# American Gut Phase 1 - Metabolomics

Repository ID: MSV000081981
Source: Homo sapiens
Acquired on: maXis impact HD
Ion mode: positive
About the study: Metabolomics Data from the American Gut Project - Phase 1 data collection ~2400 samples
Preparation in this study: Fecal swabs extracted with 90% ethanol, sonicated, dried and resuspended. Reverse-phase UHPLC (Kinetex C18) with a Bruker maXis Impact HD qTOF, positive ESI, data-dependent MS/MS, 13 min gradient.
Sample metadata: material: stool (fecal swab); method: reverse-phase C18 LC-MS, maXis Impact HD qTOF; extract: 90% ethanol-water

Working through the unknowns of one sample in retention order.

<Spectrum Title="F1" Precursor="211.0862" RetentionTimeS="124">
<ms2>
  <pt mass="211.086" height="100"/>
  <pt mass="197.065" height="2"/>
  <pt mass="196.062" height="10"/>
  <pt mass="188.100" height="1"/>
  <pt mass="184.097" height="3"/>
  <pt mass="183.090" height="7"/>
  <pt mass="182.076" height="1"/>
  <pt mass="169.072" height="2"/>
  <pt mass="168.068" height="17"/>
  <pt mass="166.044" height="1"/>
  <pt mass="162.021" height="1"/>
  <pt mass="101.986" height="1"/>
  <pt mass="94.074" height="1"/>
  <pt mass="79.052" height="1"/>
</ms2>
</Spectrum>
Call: The ion is C13H11N2O+. This scan alone may not settle the call.

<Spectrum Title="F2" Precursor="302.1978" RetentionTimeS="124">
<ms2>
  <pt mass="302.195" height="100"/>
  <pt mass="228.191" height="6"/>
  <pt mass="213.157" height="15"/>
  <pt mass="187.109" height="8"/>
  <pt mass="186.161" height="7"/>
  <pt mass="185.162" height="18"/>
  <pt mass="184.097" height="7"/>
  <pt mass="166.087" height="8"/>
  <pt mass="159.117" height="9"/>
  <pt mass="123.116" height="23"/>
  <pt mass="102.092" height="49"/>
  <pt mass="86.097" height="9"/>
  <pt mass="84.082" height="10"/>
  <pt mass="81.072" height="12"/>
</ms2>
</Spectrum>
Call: Fragments with one fitting formula: 102.092 C5H12NO+, 86.097 C5H12N+. Often a marker: 86.097 (leucine or isoleucine immonium); isomers are possible. No confident formula. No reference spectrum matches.

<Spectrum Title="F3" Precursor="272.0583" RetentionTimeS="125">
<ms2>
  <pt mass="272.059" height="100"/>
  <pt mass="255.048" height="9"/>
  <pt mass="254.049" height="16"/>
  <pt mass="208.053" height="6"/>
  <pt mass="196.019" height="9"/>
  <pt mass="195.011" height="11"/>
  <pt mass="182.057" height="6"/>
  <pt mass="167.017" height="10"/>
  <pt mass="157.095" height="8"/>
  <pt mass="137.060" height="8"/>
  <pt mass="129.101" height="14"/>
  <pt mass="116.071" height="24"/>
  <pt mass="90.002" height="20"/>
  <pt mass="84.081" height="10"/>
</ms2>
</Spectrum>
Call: Precursor loses H2O to 254.049. Fragments with one fitting formula: 116.071 C5H10NO2+, 84.081 C5H10N+. Often a marker: 84.081 (lysine or pipecolate immonium); isomers are possible. No confident formula. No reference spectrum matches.

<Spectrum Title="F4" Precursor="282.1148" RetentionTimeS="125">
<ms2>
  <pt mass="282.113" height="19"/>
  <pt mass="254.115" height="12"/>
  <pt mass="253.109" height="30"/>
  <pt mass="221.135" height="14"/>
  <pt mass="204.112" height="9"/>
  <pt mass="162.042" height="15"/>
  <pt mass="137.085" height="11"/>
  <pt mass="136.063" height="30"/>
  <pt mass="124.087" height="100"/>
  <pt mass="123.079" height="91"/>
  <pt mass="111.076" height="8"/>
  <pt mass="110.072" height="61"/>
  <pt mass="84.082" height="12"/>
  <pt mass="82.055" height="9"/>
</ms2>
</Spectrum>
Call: No confident formula. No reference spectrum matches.

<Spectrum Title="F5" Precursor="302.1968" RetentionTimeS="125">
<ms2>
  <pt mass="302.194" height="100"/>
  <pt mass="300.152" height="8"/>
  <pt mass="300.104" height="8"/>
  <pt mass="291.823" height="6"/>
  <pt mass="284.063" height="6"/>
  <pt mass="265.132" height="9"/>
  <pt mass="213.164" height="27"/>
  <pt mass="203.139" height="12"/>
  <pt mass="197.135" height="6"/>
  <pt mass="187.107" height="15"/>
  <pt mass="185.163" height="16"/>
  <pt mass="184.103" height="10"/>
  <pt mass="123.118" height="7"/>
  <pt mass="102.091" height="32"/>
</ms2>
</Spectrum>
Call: Fragments with one fitting formula: 123.118 C9H15+. No confident formula. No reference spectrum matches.

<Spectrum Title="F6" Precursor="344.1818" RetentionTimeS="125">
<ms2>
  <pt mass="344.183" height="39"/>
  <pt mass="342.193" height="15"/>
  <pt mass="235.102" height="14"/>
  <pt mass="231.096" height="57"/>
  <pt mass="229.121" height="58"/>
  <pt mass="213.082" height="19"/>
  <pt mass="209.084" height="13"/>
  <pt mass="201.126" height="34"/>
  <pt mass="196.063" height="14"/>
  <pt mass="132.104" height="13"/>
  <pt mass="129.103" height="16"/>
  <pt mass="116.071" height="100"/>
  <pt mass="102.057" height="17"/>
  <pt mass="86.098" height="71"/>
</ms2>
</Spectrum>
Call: Best ion formula, uncertain: C15H26N3O6+. This scan alone may not settle the call.

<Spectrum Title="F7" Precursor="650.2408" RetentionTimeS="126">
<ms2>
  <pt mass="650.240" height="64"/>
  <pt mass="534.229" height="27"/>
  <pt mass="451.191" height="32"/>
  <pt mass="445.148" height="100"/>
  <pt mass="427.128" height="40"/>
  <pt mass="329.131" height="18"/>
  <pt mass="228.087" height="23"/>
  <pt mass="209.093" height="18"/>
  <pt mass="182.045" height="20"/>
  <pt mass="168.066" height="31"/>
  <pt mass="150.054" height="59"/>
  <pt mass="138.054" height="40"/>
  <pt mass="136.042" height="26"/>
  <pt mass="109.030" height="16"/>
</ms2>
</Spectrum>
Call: Fragments with one fitting formula: 168.066 C8H10NO3+. No confident formula. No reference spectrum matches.

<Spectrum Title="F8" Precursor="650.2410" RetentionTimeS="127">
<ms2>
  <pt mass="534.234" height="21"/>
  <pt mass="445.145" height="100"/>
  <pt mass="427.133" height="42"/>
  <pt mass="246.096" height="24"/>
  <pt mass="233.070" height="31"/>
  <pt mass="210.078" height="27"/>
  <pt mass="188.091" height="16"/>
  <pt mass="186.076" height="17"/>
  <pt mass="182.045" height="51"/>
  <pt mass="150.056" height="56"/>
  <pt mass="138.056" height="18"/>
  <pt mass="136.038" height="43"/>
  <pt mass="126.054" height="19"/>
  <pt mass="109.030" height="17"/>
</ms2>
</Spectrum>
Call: Fragments with one fitting formula: 138.056 C7H8NO2+. No confident formula. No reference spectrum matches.

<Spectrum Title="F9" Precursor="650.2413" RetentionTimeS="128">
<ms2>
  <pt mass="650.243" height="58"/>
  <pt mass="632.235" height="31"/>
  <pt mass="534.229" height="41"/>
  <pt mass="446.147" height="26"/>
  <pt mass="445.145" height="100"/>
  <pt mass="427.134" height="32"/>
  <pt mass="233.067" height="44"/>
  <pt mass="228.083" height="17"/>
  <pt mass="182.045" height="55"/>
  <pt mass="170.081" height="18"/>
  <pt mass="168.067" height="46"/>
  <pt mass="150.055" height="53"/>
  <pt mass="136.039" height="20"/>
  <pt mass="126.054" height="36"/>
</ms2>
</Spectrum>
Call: Best ion formula, uncertain: C26H40N3O16+. (p = 0.63).
Fragment ions: 136.039: C7H6NO2+; 150.055: C8H8NO2+; 170.081: C8H12NO3+; 182.045: C8H8NO4+; 228.083: C5H14N3O7+; 233.067: C9H13O7+; 427.134: C18H23N2O10+; 445.145: C18H25N2O11+; 534.229: C22H36N3O12+; 650.243: C26H40N3O16+ (precursor)

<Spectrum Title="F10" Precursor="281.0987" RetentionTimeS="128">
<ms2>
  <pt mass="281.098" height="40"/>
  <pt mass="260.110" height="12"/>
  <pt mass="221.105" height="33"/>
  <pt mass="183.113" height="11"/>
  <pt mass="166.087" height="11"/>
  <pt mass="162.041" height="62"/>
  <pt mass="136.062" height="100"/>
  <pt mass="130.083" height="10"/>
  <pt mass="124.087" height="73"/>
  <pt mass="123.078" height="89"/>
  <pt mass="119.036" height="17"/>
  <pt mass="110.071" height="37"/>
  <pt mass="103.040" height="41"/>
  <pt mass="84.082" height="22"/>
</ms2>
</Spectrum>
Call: Ion C10H13N6O4+, likely [M+H]+ of C10H12N6O4; structure open. This scan alone may not settle the call. (p = 0.87).
Fragment ions: 103.040: C4H7O3+; 110.071: C5H8N3+; 119.036: C7H5NO+•; 123.078: C6H9N3+•; 124.087: C6H10N3+; 136.062: C5H6N5+; 162.041: C6H4N5O+; 281.098: C10H13N6O4+ (precursor)
Possible structures for C10H12N6O4 [M+H]+ (probability): 30% 3-hydroxy-2-(7H-purin-6-ylcarbamoylamino)butanoic acid, CC(O)C(NC(=O)Nc1ncnc2nc[nH]c12)C(=O)O; 4% CC(O)C(NC(=O)Nc1ncnc2[nH]ncc12)C(=O)O; 3% Nc1ncnc2c1ncn2C1OC(NC=O)C(O)C1O; 63% not listed

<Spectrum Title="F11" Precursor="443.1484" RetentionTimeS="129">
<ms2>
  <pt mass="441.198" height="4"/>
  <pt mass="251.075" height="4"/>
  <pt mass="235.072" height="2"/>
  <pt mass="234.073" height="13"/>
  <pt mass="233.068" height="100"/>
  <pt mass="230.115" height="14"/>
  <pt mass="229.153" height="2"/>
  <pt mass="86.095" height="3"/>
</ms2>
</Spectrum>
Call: [2M+Na]+ of C13H10N2O; best candidate, uncertain: Pyocyanin, C[n+]1c2ccccc2nc2c([O-])cccc21. This ion alone may not settle the call. (p = 0.70).
Fragment ions: 233.068: C13H10N2NaO+

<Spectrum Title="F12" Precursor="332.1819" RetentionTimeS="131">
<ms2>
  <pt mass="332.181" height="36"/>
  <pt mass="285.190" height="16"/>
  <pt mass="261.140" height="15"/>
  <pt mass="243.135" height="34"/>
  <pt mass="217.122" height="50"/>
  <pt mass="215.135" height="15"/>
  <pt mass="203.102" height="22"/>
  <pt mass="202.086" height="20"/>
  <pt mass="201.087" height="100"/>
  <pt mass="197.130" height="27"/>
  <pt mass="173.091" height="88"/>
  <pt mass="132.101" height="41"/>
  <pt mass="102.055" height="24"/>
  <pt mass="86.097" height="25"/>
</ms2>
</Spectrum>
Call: Fragments with one fitting formula: 102.055 C4H8NO2+, 86.097 C5H12N+. Often a marker: 86.097 (leucine or isoleucine immonium); isomers are possible. No confident formula. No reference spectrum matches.

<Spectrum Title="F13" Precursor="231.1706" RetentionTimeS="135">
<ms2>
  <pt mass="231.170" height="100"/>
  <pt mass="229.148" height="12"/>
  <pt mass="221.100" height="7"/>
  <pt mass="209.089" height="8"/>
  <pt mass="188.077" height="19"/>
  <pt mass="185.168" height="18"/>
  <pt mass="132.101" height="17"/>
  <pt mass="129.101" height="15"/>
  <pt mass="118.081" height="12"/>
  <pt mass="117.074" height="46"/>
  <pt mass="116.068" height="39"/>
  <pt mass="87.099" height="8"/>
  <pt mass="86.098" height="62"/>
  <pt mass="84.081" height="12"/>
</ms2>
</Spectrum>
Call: The ion is C11H23N2O3+. This scan alone may not settle the call.

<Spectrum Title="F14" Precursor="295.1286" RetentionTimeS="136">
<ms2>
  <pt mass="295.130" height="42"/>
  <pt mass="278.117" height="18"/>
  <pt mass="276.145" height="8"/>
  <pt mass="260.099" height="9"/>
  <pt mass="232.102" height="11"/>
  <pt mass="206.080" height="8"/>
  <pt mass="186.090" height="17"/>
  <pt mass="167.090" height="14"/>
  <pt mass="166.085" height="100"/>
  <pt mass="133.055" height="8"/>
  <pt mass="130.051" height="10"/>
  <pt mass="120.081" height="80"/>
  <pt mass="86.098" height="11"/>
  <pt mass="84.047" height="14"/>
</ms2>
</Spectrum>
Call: The ion is C14H19N2O5+.

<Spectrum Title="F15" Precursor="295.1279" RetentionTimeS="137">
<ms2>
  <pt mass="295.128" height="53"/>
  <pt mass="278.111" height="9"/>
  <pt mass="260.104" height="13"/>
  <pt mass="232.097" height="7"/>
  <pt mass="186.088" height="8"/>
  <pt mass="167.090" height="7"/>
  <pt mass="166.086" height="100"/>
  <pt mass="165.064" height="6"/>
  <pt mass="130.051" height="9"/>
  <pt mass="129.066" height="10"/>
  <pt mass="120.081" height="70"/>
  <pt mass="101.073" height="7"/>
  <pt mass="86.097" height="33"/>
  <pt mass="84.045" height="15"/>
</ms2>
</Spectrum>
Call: [M+H]+ of C14H18N2O5; best candidate, uncertain: Glutamylphenylalanine, NC(CCC(=O)NC(Cc1ccccc1)C(=O)O)C(=O)O. Class: Carboxylic acids and derivatives. (p = 0.58).
Fragment ions: 84.045: C4H6NO+; 86.097: C5H12N+; 120.081: C8H10N+; 129.066: C5H9N2O2+; 130.051: C5H8NO3+; 166.086: C9H12NO2+; 232.097: C13H14NO3+ (CH5NO2 lost); 295.128: C14H19N2O5+ (precursor)
Possible structures for C14H18N2O5 [M+H]+ (probability): 58% Glutamylphenylalanine, NC(CCC(=O)NC(Cc1ccccc1)C(=O)O)C(=O)O; 42% not listed

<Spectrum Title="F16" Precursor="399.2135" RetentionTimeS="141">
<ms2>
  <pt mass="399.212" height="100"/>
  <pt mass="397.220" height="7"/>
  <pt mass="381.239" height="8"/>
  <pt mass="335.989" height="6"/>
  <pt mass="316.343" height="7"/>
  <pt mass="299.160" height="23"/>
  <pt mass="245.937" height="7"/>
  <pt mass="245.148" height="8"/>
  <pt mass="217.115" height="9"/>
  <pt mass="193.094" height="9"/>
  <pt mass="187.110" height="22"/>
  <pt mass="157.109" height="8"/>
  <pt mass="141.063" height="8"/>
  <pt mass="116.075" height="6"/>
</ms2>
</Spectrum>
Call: Fragments with one fitting formula: 157.109 C6H13N4O+. No confident formula. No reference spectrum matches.

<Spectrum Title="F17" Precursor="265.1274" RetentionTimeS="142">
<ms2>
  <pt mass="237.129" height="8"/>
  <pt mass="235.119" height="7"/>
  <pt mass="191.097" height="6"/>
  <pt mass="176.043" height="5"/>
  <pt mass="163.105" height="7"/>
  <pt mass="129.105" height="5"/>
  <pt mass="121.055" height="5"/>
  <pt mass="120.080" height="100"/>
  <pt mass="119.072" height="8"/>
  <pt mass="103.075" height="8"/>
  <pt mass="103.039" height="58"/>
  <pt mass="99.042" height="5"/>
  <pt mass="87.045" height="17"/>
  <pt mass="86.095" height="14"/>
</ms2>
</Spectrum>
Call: Fragments with one fitting formula: 120.080 C8H10N+, 103.075 C5H11O2+, 103.039 C4H7O3+, 87.045 C4H7O2+. Often a marker: 120.080 (phenylalanine immonium); isomers are possible. No confident formula. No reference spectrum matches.

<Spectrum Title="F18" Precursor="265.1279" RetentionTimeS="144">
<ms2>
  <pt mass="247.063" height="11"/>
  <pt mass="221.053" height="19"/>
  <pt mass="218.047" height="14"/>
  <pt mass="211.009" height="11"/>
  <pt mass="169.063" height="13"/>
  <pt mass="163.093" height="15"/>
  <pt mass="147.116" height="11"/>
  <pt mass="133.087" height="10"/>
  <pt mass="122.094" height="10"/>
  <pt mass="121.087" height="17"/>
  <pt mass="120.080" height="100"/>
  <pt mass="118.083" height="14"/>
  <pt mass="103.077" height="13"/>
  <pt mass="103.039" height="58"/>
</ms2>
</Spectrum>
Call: Precursor loses C5H8O4 to 133.087, C6H10O5 to 103.077. Fragments with one fitting formula: 121.087 C5H13O3+, 103.039 C4H7O3+. No confident formula. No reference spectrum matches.

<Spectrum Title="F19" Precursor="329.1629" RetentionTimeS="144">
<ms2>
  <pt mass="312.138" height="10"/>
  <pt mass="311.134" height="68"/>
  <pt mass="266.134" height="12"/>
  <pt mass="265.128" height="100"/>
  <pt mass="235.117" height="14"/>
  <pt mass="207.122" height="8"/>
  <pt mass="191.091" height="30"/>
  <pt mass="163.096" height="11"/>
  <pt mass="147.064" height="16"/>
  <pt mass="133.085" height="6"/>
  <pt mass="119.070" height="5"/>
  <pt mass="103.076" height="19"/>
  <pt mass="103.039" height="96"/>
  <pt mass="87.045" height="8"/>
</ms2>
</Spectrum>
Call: Fragments with one fitting formula: 119.070 C5H11O3+, 103.039 C4H7O3+. No confident formula. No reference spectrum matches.

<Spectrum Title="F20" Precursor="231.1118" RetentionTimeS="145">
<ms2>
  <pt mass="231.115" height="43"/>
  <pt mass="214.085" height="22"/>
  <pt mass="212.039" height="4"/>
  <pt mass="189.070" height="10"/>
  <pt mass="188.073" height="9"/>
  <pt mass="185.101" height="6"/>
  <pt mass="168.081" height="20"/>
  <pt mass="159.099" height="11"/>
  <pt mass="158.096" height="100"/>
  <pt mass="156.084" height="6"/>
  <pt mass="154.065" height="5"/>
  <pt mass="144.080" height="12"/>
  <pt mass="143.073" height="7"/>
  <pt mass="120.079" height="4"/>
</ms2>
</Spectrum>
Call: [M+H]+ of C13H14N2O2, probably Tetrahydroharman-3-carboxylic acid, CC1NC(C(=O)O)Cc2c1[nH]c1ccccc21. This scan alone may not settle the call. (p = 0.78).
Fragment ions: 144.080: C10H10N+ (C3H5NO2 lost); 154.065: C11H8N+ (C2H7NO2 lost); 158.096: C11H12N+ (C2H3NO2 lost); 168.081: C12H10N+ (CH5NO2 lost); 231.115: C13H15N2O2+ (precursor)
Possible structures for C13H14N2O2 [M+H]+ (probability): 78% Tetrahydroharman-3-carboxylic acid, CC1NC(C(=O)O)Cc2c1[nH]c1ccccc21; 22% not listed

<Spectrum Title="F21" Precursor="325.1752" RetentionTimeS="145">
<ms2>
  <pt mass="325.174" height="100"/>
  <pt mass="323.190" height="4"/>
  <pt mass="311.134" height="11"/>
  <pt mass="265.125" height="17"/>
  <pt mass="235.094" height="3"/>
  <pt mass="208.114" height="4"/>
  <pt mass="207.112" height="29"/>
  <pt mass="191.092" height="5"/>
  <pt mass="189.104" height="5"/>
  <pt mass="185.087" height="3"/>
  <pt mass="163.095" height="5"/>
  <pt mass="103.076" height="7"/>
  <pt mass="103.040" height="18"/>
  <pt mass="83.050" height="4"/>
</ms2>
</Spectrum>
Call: Best ion formula, uncertain: C16H25N2O5+. This scan alone may not settle the call.

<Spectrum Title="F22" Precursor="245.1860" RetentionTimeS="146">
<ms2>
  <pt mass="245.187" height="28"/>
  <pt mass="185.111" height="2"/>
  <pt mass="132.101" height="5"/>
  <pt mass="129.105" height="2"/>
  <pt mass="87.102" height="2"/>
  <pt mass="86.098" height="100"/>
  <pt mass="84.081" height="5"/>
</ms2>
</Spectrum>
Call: The ion is C12H25N2O3+. This scan alone may not settle the call.

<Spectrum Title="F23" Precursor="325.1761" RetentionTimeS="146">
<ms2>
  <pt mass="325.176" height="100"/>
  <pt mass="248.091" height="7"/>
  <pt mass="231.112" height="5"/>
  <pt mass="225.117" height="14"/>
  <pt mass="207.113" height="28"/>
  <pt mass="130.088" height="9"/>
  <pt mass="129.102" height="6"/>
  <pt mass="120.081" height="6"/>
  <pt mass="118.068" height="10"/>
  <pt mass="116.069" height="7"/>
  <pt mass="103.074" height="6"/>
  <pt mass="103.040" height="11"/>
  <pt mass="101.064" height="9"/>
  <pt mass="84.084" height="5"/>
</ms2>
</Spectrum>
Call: Best ion formula, uncertain: C16H25N2O5+. This scan alone may not settle the call.

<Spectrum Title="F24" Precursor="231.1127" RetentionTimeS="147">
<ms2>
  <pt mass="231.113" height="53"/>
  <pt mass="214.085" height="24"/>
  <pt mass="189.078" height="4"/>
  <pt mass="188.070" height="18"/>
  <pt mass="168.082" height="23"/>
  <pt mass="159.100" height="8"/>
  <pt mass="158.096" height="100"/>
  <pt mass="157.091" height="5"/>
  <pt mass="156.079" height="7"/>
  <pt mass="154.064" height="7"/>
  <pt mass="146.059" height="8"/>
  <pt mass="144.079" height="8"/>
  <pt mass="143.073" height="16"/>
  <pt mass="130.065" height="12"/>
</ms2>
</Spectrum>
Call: [M+H]+ of C13H14N2O2, probably Tetrahydroharman-3-carboxylic acid, CC1NC(C(=O)O)Cc2c1[nH]c1ccccc21. This scan alone may not settle the call. (p = 0.79).
Fragment ions: 130.065: C9H8N+ indolylmethyl (quinolinium); 143.073: C10H9N+•; 158.096: C11H12N+ (C2H3NO2 lost); 188.070: C11H10NO2+ (C2H5N lost); 231.113: C13H15N2O2+ (precursor)
Possible structures for C13H14N2O2 [M+H]+ (probability): 79% Tetrahydroharman-3-carboxylic acid, CC1NC(C(=O)O)Cc2c1[nH]c1ccccc21; 21% not listed

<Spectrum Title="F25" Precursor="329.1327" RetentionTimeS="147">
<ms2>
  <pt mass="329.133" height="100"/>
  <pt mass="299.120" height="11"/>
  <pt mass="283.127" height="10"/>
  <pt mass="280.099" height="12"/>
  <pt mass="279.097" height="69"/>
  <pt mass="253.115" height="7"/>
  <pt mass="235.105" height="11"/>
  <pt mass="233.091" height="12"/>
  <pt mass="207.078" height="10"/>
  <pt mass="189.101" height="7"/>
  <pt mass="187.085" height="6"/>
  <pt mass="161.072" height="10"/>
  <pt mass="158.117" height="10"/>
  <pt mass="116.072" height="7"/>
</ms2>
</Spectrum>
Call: Precursor loses CH2O2 to 283.127. No confident formula. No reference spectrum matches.

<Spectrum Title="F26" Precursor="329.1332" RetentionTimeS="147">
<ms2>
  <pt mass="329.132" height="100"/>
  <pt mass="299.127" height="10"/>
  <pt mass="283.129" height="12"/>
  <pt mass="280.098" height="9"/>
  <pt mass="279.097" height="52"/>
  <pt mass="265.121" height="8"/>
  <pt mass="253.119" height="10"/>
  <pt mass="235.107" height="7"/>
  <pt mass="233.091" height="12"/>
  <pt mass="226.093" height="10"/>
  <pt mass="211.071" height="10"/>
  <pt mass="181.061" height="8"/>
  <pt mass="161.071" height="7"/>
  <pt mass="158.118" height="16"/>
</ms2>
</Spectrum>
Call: Precursor loses CH2O2 to 283.129. No confident formula. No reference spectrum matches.

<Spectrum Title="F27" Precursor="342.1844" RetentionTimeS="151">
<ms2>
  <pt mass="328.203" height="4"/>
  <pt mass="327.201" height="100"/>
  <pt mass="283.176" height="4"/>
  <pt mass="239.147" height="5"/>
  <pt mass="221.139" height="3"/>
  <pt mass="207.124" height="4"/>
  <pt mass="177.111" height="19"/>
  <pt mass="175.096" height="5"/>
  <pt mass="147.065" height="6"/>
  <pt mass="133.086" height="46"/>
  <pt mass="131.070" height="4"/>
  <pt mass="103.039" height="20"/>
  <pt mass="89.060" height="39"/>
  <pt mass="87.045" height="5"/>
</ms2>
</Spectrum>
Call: Likely magnesium adduct ion: MgC18H28N3S+. (p = 0.64)

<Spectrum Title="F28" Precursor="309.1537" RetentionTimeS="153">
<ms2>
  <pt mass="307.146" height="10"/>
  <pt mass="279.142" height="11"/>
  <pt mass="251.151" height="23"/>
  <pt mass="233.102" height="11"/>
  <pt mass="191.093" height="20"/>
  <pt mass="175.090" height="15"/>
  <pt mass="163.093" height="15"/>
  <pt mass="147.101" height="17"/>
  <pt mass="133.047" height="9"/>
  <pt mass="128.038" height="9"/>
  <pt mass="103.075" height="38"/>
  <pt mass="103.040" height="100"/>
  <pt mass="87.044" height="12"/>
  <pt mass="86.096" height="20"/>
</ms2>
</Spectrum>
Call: Precursor loses C6H10O5 to 147.101. Fragments with one fitting formula: 87.044 C4H7O2+, 86.096 C5H12N+. Often a marker: 86.096 (leucine or isoleucine immonium); isomers are possible. No confident formula. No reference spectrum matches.

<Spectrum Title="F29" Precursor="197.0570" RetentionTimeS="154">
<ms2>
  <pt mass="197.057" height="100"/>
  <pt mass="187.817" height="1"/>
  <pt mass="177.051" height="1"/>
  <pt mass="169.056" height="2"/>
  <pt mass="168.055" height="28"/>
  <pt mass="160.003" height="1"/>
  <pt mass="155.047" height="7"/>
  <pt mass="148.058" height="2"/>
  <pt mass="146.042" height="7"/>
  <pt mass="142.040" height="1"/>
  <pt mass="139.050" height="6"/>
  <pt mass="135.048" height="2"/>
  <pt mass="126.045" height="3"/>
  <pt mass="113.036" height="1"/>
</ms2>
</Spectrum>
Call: Best ion formula, uncertain: C11H10NaO2+. This ion alone may not settle the call. (p = 0.89).
Fragment ions: 155.047: C9H8NaO+ (C2H2O lost); 168.055: C10H9NaO+•; 197.057: C11H10NaO2+ (precursor)
